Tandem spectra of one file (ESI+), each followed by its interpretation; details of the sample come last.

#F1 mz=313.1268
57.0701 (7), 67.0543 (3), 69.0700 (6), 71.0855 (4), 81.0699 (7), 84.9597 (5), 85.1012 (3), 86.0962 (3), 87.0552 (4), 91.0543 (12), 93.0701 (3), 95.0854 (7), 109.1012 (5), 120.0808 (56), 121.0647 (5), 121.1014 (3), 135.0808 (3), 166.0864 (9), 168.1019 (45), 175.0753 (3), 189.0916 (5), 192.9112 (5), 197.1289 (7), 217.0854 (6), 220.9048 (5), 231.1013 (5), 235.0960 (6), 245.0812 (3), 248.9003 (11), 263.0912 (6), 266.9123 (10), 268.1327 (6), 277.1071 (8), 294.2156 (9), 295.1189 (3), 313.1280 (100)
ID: Best ion formula, uncertain: C14H18N4NaO3+. Observed at 126 s.
Peak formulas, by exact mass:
  57.0701 C4H9+
  67.0543 C5H7+
  69.0700 C5H9+
  71.0855 C5H11+
  81.0699 C6H9+
  85.1012 C6H13+
  86.0962 C5H12N+
  87.0552 C3H7N2O+
  91.0543 C7H7+
  93.0701 C7H9+
  95.0854 C7H11+
  109.1012 C8H13+
  120.0808 C8H10N+
  121.0647 C8H9O+
  121.1014 C9H13+
  135.0808 C9H11O+
  166.0864 C9H12NO2+
  168.1019 C9H14NO2+
  175.0753 C11H11O2+
  189.0916 C12H13O2+
  197.1289 C10H17N2O2+
  235.0960 C12H12N4Na+
  313.1280 C14H18N4NaO3+ (precursor)

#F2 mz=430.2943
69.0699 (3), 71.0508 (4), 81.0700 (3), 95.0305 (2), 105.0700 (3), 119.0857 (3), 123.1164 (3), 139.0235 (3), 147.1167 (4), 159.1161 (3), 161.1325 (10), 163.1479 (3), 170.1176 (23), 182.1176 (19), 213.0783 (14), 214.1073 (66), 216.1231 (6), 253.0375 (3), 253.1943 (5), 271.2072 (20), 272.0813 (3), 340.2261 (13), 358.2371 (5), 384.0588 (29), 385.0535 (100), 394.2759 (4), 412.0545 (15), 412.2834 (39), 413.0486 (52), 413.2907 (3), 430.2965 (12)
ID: Ion formula C26H40NO4+; adduct and structure open. A better scan would help confirm this. Observed at 126 s.

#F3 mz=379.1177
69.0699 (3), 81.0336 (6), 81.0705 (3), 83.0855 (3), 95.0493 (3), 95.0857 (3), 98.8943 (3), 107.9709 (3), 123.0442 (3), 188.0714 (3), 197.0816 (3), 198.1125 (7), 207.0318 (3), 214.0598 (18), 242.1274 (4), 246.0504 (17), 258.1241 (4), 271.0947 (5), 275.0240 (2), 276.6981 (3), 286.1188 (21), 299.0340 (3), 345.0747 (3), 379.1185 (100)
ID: Fragments with one fitting formula: 123.0442 C7H7O2+, 95.0857 C7H11+, 95.0493 C6H7O+, 83.0855 C6H11+, 81.0336 C5H5O+, 69.0699 C5H9+. Observed at 132 s.

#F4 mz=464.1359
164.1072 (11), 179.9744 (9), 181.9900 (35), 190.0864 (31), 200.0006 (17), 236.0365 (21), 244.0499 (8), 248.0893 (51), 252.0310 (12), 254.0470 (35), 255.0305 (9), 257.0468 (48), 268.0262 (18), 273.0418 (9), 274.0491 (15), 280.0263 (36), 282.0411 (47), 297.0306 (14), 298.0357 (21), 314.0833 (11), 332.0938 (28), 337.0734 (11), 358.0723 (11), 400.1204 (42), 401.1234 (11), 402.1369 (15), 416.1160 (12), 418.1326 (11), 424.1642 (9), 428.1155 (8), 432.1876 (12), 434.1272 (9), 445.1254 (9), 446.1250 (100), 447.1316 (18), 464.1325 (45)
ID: Precursor loses H2O to 446.1250, CH2O2 + H2O to 400.1204, C5H8O4 to 332.0938. Fragments with one fitting formula: 164.1072 C10H14NO+. Observed at 164 s.

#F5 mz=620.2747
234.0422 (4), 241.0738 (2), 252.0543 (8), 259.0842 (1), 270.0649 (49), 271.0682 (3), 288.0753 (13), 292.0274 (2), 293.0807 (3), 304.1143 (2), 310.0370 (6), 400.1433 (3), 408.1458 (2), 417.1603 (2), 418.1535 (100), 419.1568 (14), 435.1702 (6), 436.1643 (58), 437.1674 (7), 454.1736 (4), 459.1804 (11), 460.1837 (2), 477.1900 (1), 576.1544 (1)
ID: Not annotated. Observed at 189 s.

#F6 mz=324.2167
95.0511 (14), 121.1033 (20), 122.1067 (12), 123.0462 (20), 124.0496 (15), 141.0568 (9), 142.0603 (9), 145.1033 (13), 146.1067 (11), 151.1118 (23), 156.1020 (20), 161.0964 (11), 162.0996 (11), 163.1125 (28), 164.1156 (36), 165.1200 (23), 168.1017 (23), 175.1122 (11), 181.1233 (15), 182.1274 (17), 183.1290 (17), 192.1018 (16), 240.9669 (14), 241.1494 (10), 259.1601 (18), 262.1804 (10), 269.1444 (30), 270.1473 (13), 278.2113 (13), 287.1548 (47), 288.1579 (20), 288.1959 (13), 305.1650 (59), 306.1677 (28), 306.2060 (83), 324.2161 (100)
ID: Ion formula C18H30NO4+; adduct and structure open. Observed at 270 s.

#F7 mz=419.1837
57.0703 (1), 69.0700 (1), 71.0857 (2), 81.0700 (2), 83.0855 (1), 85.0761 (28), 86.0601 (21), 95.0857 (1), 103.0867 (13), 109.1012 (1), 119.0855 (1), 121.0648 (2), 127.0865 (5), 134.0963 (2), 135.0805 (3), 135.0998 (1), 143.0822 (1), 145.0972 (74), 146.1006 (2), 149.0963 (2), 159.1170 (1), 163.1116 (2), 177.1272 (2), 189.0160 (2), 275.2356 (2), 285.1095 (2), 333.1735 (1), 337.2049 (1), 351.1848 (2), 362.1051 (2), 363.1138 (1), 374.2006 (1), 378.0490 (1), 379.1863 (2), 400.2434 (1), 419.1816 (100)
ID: Fragments with one fitting formula: 145.0972 C6H13N2O2+, 127.0865 C6H11N2O+, 103.0867 C4H11N2O+, 86.0601 C4H8NO+, 85.0761 C4H9N2+. Observed at 407 s.

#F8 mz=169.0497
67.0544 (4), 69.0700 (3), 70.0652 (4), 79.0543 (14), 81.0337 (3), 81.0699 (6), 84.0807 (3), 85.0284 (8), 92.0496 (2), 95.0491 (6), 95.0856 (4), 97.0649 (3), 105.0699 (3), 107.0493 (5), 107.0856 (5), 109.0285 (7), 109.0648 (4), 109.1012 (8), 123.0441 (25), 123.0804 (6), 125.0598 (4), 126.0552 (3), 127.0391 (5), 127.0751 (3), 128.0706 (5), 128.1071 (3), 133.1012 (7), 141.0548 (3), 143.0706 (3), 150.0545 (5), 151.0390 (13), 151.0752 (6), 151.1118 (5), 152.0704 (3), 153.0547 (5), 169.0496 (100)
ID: Precursor loses H2O to 151.0390, CH2O2 to 123.0441, C2H4O2 to 109.0285, C2H2O3 to 95.0491. Fragments with one fitting formula: 153.0547 C8H9O3+, 141.0548 C7H9O3+, 127.0391 C6H7O3+, 125.0598 C7H9O2+, 123.0441 C7H7O2+, 109.0648 C7H9O+, 109.0285 C6H5O2+, 107.0493 C7H7O+, 97.0649 C6H9O+, 95.0491 C6H7O+, 92.0496 C6H6N+, 85.0284 C4H5O2+, 81.0699 C6H9+, 81.0337 C5H5O+, 79.0543 C6H7+, 67.0544 C5H7+. Observed at 442 s.

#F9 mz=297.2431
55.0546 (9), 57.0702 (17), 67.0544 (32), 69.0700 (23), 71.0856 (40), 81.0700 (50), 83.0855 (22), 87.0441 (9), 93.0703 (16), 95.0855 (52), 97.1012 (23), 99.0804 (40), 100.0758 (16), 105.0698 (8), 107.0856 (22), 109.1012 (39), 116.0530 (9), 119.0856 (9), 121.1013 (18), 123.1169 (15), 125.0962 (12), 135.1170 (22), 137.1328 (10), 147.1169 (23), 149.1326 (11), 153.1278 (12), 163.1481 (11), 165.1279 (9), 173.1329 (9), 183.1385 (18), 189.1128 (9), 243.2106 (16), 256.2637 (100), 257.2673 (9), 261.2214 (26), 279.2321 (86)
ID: Ion formula C18H33O3+; adduct and structure open. Observed at 650 s.
Peak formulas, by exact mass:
  55.0546 C4H7+
  57.0702 C4H9+
  67.0544 C5H7+
  69.0700 C5H9+
  71.0856 C5H11+
  81.0700 C6H9+
  83.0855 C6H11+
  87.0441 C4H7O2+
  93.0703 C7H9+
  95.0855 C7H11+
  97.1012 C7H13+
  99.0804 C6H11O+
  105.0698 C8H9+
  107.0856 C8H11+
  109.1012 C8H13+
  119.0856 C9H11+
  121.1013 C9H13+
  123.1169 C9H15+
  125.0962 C8H13O+
  135.1170 C10H15+
  137.1328 C10H17+
  147.1169 C11H15+
  149.1326 C11H17+
  153.1278 C10H17O+
  163.1481 C12H19+
  165.1279 C11H17O+
  183.1385 C11H19O2+
  243.2106 C18H27+
  261.2214 C18H29O+
  279.2321 C18H31O2+

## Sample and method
Species: Alternaria
Instrument: Q Exactive
Study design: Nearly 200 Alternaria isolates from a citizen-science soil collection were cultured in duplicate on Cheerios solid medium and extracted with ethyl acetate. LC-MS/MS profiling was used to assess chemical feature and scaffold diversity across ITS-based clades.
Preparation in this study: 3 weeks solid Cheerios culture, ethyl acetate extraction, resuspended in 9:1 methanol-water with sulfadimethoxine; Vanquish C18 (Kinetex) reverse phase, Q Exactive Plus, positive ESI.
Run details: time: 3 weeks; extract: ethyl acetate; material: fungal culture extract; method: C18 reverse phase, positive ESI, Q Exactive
Title: Chemical and Genetic Fungal Diversity
MassIVE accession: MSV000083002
